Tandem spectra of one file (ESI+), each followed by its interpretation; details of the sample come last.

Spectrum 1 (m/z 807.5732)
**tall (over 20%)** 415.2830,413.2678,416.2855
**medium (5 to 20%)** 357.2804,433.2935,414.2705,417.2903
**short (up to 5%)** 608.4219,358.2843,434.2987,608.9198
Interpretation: Ion formula C48H80NaO8+; adduct and structure open. Elutes at 6.0 min.

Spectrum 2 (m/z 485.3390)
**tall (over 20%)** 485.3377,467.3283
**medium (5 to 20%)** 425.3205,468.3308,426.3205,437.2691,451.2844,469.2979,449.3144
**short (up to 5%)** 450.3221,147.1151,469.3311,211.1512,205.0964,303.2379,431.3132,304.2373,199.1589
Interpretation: Ion formula C29H45N2O4+; adduct and structure open. This scan alone may not settle the call. Elutes at 6.3 min.

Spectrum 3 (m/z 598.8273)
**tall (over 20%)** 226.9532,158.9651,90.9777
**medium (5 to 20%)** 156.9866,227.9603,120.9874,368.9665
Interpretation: Likely inorganic or metal-containing ion. This scan alone may not settle the call. Estimated probability 0.56. Elutes at 11.7 min.

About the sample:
Source: Homo sapiens
MS platform: impact
Material: feces
Treatment: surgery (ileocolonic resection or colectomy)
Clinical group: ulcerative colitis
Data set: SEED Grants - IBD Fecal
MassIVE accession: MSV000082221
